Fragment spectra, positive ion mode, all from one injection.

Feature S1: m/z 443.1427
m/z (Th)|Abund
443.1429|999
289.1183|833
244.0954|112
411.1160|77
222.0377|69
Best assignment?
Candidate ion formulas, none certain: C20H24N2NaO8+, score 0.30. Retention time: 231 s.

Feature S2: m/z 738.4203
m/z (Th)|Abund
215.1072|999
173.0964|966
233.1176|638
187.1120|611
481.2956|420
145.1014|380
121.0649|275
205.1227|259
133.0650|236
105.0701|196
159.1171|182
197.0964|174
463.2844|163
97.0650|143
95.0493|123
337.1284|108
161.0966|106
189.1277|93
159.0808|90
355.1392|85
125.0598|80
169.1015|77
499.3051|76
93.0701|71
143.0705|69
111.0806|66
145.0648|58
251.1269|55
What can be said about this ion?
Low-mass fragments fit 169.1015 C13H13+, 159.1171 C12H15+, 145.1014 C11H13+, 125.0598 C7H9O2+, 121.0649 C8H9O+, 105.0701 C8H9+, 97.0650 C6H9O+, 95.0493 C6H7O+. Candidate ion formulas, none certain: C35H65NO13P+, score 0.22. Retention time: 223 s.

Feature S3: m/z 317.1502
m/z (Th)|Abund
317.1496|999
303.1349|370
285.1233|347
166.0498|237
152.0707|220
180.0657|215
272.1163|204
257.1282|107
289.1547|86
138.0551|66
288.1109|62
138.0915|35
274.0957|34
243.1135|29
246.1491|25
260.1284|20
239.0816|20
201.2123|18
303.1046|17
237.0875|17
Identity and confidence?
Losses from the precursor: CO to 289.1547, CH4O to 285.1233, C2H4O2 to 257.1282. Likely formula C17H20N2O4 ([M+H]+, ion C17H21N2O4+). (p = 0.73). Retention time: 221 s.

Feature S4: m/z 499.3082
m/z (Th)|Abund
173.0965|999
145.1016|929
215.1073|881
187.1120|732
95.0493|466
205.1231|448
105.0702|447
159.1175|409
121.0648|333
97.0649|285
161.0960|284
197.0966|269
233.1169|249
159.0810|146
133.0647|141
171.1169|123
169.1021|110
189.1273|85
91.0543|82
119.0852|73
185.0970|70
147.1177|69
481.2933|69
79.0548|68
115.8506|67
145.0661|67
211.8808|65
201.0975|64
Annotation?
Low-mass fragments fit 171.1169 C13H15+, 169.1021 C13H13+, 159.1175 C12H15+, 145.1016 C11H13+, 121.0648 C8H9O+, 105.0702 C8H9+, 97.0649 C6H9O+, 95.0493 C6H7O+. Candidate ion formulas, none certain: C30H43O6+, score 0.22. Retention time: 223 s.

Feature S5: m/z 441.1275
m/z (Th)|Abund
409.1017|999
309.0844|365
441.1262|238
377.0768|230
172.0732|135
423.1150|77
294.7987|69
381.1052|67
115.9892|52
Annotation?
Losses from the precursor: CH4O to 409.1017, C5H8O4 to 309.0844. Candidate ion formulas, none certain: C20H22N2NaO8+, score 0.75. Top candidate: [M+Na]+ of C20H22N2O8. Retention time: 221 s.

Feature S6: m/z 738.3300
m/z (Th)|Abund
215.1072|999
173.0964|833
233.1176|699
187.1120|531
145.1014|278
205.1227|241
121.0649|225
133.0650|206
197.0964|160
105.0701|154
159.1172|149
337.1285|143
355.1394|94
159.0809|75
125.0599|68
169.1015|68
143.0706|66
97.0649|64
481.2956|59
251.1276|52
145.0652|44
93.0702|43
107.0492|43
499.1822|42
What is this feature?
Low-mass fragments fit 169.1015 C13H13+, 159.1172 C12H15+, 145.1014 C11H13+, 143.0706 C7H11O3+, 125.0599 C7H9O2+, 121.0649 C8H9O+, 105.0701 C8H9+, 97.0649 C6H9O+. Candidate ion formulas, none certain: C43H48NO10+, score 0.19; C31H52N3O17+, score 0.14. Retention time: 224 s.

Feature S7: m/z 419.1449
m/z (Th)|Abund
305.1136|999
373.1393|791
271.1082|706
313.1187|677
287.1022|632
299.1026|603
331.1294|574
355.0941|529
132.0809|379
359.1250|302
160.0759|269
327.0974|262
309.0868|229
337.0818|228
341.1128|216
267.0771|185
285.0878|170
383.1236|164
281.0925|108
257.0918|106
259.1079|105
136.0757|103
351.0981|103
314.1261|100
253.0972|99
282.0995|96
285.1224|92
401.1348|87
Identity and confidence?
Losses from the precursor: 2 H2O to 383.1236, CH2O2 to 373.1393, C5H8O4 to 287.1022, C6H10O5 to 257.0918. Fragments: 373.1393 C19H21N2O6+, 313.1187 C17H17N2O4+, 305.1136 C15H17N2O5+, 271.1082 C15H15N2O3+. Tentative composition C20H23N2O8+. (p = 0.63). Retention time: 220 s.

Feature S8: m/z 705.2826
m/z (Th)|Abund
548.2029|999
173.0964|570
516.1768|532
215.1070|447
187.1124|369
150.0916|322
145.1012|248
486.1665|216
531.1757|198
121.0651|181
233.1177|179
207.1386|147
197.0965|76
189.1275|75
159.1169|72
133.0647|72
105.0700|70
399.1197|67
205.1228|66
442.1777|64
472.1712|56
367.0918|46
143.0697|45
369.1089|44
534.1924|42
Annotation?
Low-mass fragments fit 159.1169 C12H15+, 150.0916 C9H12NO+, 145.1012 C11H13+, 121.0651 C8H9O+, 105.0700 C8H9+. Candidate ion formulas, none certain: C41H41N2O9+, score 0.14. Retention time: 219 s.

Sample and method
Organism: Cucumis melo (melon)
Mass spectrometer: Q Exactive
Sample: time: 5 days; treatment: co-inoculation Pseudomonas chlororaphis 1606 + Bacillus subtilis 3610; material: leaves
Data set: bacterized leaves
Tags: Leaves changes after bacterization
